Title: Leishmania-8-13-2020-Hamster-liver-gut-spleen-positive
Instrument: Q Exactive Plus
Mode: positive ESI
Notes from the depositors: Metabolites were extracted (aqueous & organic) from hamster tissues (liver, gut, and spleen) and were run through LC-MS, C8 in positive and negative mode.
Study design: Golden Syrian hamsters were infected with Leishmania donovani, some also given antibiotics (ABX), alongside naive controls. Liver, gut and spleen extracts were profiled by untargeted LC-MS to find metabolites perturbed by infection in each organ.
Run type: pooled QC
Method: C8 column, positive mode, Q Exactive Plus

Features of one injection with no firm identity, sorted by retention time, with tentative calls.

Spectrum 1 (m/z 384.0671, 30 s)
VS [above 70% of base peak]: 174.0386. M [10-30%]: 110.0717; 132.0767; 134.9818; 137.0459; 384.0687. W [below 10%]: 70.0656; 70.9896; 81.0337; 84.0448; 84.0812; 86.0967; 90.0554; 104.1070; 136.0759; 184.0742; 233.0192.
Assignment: Likely formula C11H16N5O7P ([M+Na]+, ion C11H16N5NaO7P+). Another ion of the same compound would help confirm this.
Peak assignments: m/z 384.0687 C11H16N5NaO7P+ precursor; m/z 137.0459 C5H5N4O+; m/z 134.9818 CH5NaO4P+; m/z 132.0767 C4H10N3O2+; m/z 110.0717 C5H8N3+; m/z 90.0554 C3H8NO2+; m/z 86.0967 C5H12N+; m/z 84.0448 C4H6NO+; m/z 81.0337 C5H5O+; m/z 70.0656 C4H8N+

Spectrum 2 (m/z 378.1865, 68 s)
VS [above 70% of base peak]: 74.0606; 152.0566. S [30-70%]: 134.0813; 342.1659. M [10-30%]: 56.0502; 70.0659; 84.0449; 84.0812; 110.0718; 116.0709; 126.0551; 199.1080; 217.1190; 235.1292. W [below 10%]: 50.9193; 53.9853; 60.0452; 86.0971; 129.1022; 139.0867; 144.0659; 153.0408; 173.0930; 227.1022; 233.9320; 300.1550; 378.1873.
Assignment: Likely formula C15H27N3O8 ([M+H]+, ion C15H28N3O8+).
Peak assignments: m/z 378.1873 C15H28N3O8+ precursor; m/z 342.1659 C15H24N3O6+ (loss of 2 H2O); m/z 300.1550 C13H22N3O5+ (loss of C2H6O3); m/z 235.1292 C9H19N2O5+ (loss of C6H9NO3); m/z 227.1022 C10H15N2O4+ (loss of C5H13NO4); m/z 217.1190 C9H17N2O4+ (loss of C6H11NO4); m/z 199.1080 C9H15N2O3+ (loss of C6H13NO5); m/z 173.0930 C7H13N2O3+; m/z 152.0566 C4H10NO5+; m/z 144.0659 C6H10NO3+; m/z 139.0867 C7H11N2O+; m/z 134.0813 C5H12NO3+; m/z 129.1022 C6H13N2O+; m/z 126.0551 C6H8NO2+; m/z 116.0709 C5H10NO2+; m/z 110.0718 C5H8N3+; m/z 86.0971 C5H12N+; m/z 84.0812 C5H10N+; m/z 84.0449 C4H6NO+; m/z 74.0606 C3H8NO+; m/z 70.0659 C4H8N+; m/z 60.0452 C2H6NO+; m/z 56.0502 C3H6N+

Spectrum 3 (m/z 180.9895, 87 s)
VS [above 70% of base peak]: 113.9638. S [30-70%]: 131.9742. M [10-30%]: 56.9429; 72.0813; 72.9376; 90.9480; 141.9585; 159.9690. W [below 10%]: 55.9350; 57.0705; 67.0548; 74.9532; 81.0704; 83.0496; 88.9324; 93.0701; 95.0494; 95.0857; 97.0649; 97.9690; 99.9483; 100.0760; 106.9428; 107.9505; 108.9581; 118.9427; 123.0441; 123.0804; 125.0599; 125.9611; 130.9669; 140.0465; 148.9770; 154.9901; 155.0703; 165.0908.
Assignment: Likely inorganic or metal-containing ion.

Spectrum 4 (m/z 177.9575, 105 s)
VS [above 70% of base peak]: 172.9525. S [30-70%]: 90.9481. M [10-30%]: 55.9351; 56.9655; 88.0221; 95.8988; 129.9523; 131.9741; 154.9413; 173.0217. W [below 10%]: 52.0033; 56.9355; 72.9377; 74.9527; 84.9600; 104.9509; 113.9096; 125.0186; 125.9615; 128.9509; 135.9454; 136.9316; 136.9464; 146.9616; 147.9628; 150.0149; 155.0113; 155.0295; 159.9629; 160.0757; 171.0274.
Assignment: Likely inorganic or metal-containing ion.

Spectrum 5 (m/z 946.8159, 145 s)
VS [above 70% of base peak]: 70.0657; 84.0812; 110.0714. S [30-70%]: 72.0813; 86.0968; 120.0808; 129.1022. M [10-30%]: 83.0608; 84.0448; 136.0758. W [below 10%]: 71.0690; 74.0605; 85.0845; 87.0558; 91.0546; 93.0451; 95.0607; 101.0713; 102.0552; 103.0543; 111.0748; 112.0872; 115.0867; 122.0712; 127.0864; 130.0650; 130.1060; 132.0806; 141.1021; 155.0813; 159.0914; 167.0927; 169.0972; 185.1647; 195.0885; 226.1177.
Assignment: Small ions: 159.0914 C10H11N2+, 130.0650 C9H8N+, 120.0808 C8H10N+, 110.0714 C5H8N3+, 102.0552 C4H8NO2+, 101.0713 C4H9N2O+, 95.0607 C5H7N2+, 93.0451 C5H5N2+, 91.0546 C7H7+, 86.0968 C5H12N+, 84.0812 C5H10N+, 84.0448 C4H6NO+, 83.0608 C4H7N2+, 74.0605 C3H8NO+, 72.0813 C4H10N+, 70.0657 C4H8N+. Commonly read as 120.0808 (phenylalanine immonium), 110.0714 (histidine immonium), 86.0968 (leucine or isoleucine immonium), though other structures fit.

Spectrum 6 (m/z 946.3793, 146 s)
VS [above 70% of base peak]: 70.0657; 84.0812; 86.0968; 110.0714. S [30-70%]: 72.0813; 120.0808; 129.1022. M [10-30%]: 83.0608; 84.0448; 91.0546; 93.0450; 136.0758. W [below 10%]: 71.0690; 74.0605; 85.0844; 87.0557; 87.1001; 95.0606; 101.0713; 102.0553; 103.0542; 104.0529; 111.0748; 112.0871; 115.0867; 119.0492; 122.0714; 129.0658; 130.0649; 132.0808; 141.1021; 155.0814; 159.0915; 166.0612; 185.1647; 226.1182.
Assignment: Small ions: 159.0915 C10H11N2+, 130.0649 C9H8N+, 120.0808 C8H10N+, 115.0867 C5H11N2O+, 110.0714 C5H8N3+, 102.0553 C4H8NO2+, 101.0713 C4H9N2O+, 93.0450 C5H5N2+, 91.0546 C7H7+, 87.0557 C3H7N2O+, 86.0968 C5H12N+, 84.0812 C5H10N+, 84.0448 C4H6NO+, 83.0608 C4H7N2+, 74.0605 C3H8NO+, 72.0813 C4H10N+, 70.0657 C4H8N+. Commonly read as 120.0808 (phenylalanine immonium), 110.0714 (histidine immonium), 86.0968 (leucine or isoleucine immonium), though other structures fit.

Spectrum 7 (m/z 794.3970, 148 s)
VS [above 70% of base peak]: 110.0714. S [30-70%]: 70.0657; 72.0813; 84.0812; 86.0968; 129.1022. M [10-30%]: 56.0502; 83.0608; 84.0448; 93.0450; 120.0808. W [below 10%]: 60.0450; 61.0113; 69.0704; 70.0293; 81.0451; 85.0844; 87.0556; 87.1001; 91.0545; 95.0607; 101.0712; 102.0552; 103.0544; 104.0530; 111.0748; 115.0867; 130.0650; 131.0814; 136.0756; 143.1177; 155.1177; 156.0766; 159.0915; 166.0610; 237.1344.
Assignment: Small ions: 159.0915 C10H11N2+, 156.0766 C6H10N3O2+, 120.0808 C8H10N+, 110.0714 C5H8N3+, 93.0450 C5H5N2+, 87.0556 C3H7N2O+, 86.0968 C5H12N+, 84.0812 C5H10N+, 84.0448 C4H6NO+, 83.0608 C4H7N2+, 72.0813 C4H10N+, 70.0657 C4H8N+, 60.0450 C2H6NO+, 56.0502 C3H6N+. Commonly read as 120.0808 (phenylalanine immonium), 110.0714 (histidine immonium), 86.0968 (leucine or isoleucine immonium), though other structures fit.

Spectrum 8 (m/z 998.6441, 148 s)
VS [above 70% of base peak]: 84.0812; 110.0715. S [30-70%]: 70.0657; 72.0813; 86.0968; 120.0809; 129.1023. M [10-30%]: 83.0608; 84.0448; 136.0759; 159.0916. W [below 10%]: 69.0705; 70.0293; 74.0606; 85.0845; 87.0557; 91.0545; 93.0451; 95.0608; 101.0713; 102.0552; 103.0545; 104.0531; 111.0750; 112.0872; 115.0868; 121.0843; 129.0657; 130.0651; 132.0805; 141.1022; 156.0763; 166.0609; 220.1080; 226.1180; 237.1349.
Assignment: Small ions: 159.0916 C10H11N2+, 136.0759 C8H10NO+, 130.0651 C9H8N+, 120.0809 C8H10N+, 115.0868 C5H11N2O+, 110.0715 C5H8N3+, 103.0545 C8H7+, 102.0552 C4H8NO2+, 101.0713 C4H9N2O+, 95.0608 C5H7N2+, 93.0451 C5H5N2+, 91.0545 C7H7+, 87.0557 C3H7N2O+, 86.0968 C5H12N+, 84.0812 C5H10N+, 84.0448 C4H6NO+, 83.0608 C4H7N2+, 72.0813 C4H10N+, 70.0657 C4H8N+. Commonly read as 120.0809 (phenylalanine immonium), 110.0715 (histidine immonium), 86.0968 (leucine or isoleucine immonium), though other structures fit.

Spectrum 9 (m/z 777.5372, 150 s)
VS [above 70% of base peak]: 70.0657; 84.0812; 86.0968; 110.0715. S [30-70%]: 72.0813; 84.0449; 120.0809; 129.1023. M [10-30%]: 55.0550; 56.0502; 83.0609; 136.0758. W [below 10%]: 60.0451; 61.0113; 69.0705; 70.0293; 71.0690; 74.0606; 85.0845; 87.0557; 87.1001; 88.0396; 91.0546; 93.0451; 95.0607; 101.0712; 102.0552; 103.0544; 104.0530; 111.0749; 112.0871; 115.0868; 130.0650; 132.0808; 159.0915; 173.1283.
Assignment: Small ions: 159.0915 C10H11N2+, 130.0650 C9H8N+, 120.0809 C8H10N+, 110.0715 C5H8N3+, 103.0544 C8H7+, 102.0552 C4H8NO2+, 101.0712 C4H9N2O+, 93.0451 C5H5N2+, 91.0546 C7H7+, 88.0396 C3H6NO2+, 87.0557 C3H7N2O+, 86.0968 C5H12N+, 84.0812 C5H10N+, 84.0449 C4H6NO+, 83.0609 C4H7N2+, 74.0606 C3H8NO+, 72.0813 C4H10N+, 70.0657 C4H8N+, 70.0293 C3H4NO+, 69.0705 C5H9+, 60.0451 C2H6NO+, 56.0502 C3H6N+, 55.0550 C4H7+. Commonly read as 120.0809 (phenylalanine immonium), 110.0715 (histidine immonium), 86.0968 (leucine or isoleucine immonium), though other structures fit.

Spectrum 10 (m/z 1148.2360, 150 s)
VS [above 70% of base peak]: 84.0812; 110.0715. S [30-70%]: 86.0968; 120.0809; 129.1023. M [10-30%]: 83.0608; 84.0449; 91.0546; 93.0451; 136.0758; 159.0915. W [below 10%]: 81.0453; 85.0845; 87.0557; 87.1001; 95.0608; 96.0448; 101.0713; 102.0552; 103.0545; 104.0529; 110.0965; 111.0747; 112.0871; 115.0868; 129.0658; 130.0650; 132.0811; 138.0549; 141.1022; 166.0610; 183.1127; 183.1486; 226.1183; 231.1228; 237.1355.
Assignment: Small ions: 159.0915 C10H11N2+, 136.0758 C8H10NO+, 132.0811 C9H10N+, 130.0650 C9H8N+, 120.0809 C8H10N+, 115.0868 C5H11N2O+, 110.0715 C5H8N3+, 103.0545 C8H7+, 102.0552 C4H8NO2+, 101.0713 C4H9N2O+, 95.0608 C5H7N2+, 93.0451 C5H5N2+, 91.0546 C7H7+, 87.0557 C3H7N2O+, 86.0968 C5H12N+, 84.0812 C5H10N+, 84.0449 C4H6NO+, 83.0608 C4H7N2+. Commonly read as 136.0758 (tyrosine immonium), 120.0809 (phenylalanine immonium), 110.0715 (histidine immonium), though other structures fit.

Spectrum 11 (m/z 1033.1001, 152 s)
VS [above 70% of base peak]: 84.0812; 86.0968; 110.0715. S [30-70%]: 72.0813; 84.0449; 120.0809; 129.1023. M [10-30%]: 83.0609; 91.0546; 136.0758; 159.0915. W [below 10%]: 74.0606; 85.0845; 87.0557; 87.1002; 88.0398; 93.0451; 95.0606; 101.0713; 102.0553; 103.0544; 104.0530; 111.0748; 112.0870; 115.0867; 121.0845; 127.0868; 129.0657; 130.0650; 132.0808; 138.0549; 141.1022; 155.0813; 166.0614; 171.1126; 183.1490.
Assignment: Small ions: 159.0915 C10H11N2+, 132.0808 C9H10N+, 130.0650 C9H8N+, 120.0809 C8H10N+, 115.0867 C5H11N2O+, 112.0870 C5H10N3+, 110.0715 C5H8N3+, 103.0544 C8H7+, 102.0553 C4H8NO2+, 101.0713 C4H9N2O+, 95.0606 C5H7N2+, 93.0451 C5H5N2+, 91.0546 C7H7+, 87.0557 C3H7N2O+, 86.0968 C5H12N+, 84.0812 C5H10N+, 84.0449 C4H6NO+, 83.0609 C4H7N2+, 74.0606 C3H8NO+, 72.0813 C4H10N+. Commonly read as 120.0809 (phenylalanine immonium), 110.0715 (histidine immonium), 86.0968 (leucine or isoleucine immonium), though other structures fit.

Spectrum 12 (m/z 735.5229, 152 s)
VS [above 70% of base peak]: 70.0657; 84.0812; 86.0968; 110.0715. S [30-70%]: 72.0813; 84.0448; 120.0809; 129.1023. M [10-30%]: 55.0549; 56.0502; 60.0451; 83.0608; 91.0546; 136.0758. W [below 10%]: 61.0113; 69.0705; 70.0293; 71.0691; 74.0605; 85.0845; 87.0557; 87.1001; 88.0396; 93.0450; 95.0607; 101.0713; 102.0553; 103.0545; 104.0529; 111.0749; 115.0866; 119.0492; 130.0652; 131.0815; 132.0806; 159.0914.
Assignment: Small ions: 159.0914 C10H11N2+, 130.0652 C9H8N+, 120.0809 C8H10N+, 110.0715 C5H8N3+, 103.0545 C8H7+, 102.0553 C4H8NO2+, 101.0713 C4H9N2O+, 93.0450 C5H5N2+, 91.0546 C7H7+, 88.0396 C3H6NO2+, 87.0557 C3H7N2O+, 86.0968 C5H12N+, 84.0812 C5H10N+, 84.0448 C4H6NO+, 83.0608 C4H7N2+, 74.0605 C3H8NO+, 72.0813 C4H10N+, 70.0657 C4H8N+, 70.0293 C3H4NO+, 69.0705 C5H9+, 60.0451 C2H6NO+, 56.0502 C3H6N+, 55.0549 C4H7+. Commonly read as 120.0809 (phenylalanine immonium), 110.0715 (histidine immonium), 86.0968 (leucine or isoleucine immonium), though other structures fit.

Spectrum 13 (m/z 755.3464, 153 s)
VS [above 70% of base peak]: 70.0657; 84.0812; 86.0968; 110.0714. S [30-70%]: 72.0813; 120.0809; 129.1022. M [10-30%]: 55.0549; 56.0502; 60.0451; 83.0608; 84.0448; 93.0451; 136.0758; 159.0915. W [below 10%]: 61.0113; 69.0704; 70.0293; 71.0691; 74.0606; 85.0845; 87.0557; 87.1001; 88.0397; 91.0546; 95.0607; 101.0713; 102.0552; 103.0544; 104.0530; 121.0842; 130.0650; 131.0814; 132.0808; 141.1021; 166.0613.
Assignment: Small ions: 159.0915 C10H11N2+, 132.0808 C9H10N+, 130.0650 C9H8N+, 120.0809 C8H10N+, 110.0714 C5H8N3+, 103.0544 C8H7+, 102.0552 C4H8NO2+, 101.0713 C4H9N2O+, 93.0451 C5H5N2+, 91.0546 C7H7+, 87.0557 C3H7N2O+, 86.0968 C5H12N+, 84.0812 C5H10N+, 84.0448 C4H6NO+, 83.0608 C4H7N2+, 74.0606 C3H8NO+, 72.0813 C4H10N+, 70.0657 C4H8N+, 70.0293 C3H4NO+, 69.0704 C5H9+, 60.0451 C2H6NO+, 56.0502 C3H6N+, 55.0549 C4H7+. Commonly read as 120.0809 (phenylalanine immonium), 110.0714 (histidine immonium), 86.0968 (leucine or isoleucine immonium), though other structures fit.

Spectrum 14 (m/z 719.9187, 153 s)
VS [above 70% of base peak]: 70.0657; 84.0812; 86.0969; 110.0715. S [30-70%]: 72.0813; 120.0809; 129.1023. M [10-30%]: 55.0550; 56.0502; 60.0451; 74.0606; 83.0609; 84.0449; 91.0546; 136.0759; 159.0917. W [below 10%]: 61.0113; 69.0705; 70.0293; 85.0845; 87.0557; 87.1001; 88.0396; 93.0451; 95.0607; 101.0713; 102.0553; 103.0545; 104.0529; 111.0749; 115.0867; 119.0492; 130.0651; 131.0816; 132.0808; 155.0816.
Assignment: Small ions: 159.0917 C10H11N2+, 136.0759 C8H10NO+, 132.0808 C9H10N+, 131.0816 C5H11N2O2+, 130.0651 C9H8N+, 120.0809 C8H10N+, 110.0715 C5H8N3+, 103.0545 C8H7+, 102.0553 C4H8NO2+, 101.0713 C4H9N2O+, 95.0607 C5H7N2+, 93.0451 C5H5N2+, 91.0546 C7H7+, 87.0557 C3H7N2O+, 86.0969 C5H12N+, 84.0812 C5H10N+, 84.0449 C4H6NO+, 83.0609 C4H7N2+, 74.0606 C3H8NO+, 72.0813 C4H10N+, 70.0657 C4H8N+, 69.0705 C5H9+, 60.0451 C2H6NO+, 56.0502 C3H6N+, 55.0550 C4H7+. Commonly read as 136.0759 (tyrosine immonium), 120.0809 (phenylalanine immonium), 110.0715 (histidine immonium), though other structures fit.

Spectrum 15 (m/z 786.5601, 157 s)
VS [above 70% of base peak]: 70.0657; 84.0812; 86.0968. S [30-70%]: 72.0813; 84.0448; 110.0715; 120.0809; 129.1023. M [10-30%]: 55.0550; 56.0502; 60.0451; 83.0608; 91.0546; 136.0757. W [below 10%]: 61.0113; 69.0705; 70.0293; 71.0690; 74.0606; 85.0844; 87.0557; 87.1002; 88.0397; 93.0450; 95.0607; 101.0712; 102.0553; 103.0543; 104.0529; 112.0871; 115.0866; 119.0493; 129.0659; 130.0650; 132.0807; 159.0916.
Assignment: Small ions: 159.0916 C10H11N2+, 130.0650 C9H8N+, 120.0809 C8H10N+, 110.0715 C5H8N3+, 103.0543 C8H7+, 102.0553 C4H8NO2+, 101.0712 C4H9N2O+, 93.0450 C5H5N2+, 91.0546 C7H7+, 88.0397 C3H6NO2+, 87.0557 C3H7N2O+, 86.0968 C5H12N+, 84.0812 C5H10N+, 84.0448 C4H6NO+, 83.0608 C4H7N2+, 74.0606 C3H8NO+, 72.0813 C4H10N+, 70.0657 C4H8N+, 69.0705 C5H9+, 60.0451 C2H6NO+, 56.0502 C3H6N+, 55.0550 C4H7+. Commonly read as 120.0809 (phenylalanine immonium), 110.0715 (histidine immonium), 84.0812 (lysine or pipecolate immonium), though other structures fit.

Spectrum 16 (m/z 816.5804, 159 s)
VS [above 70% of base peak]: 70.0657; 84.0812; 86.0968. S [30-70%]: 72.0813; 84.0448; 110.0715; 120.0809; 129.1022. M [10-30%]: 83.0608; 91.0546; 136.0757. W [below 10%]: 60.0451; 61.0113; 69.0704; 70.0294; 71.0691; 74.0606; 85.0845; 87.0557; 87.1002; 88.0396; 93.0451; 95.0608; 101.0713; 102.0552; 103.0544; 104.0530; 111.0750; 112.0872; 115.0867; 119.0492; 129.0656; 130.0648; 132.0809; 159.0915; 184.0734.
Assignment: Small ions: 159.0915 C10H11N2+, 130.0648 C9H8N+, 120.0809 C8H10N+, 112.0872 C5H10N3+, 110.0715 C5H8N3+, 103.0544 C8H7+, 102.0552 C4H8NO2+, 101.0713 C4H9N2O+, 93.0451 C5H5N2+, 91.0546 C7H7+, 88.0396 C3H6NO2+, 87.0557 C3H7N2O+, 86.0968 C5H12N+, 84.0812 C5H10N+, 84.0448 C4H6NO+, 83.0608 C4H7N2+, 74.0606 C3H8NO+, 72.0813 C4H10N+, 70.0657 C4H8N+, 69.0704 C5H9+, 60.0451 C2H6NO+. Commonly read as 120.0809 (phenylalanine immonium), 110.0715 (histidine immonium), 84.0812 (lysine or pipecolate immonium), though other structures fit.
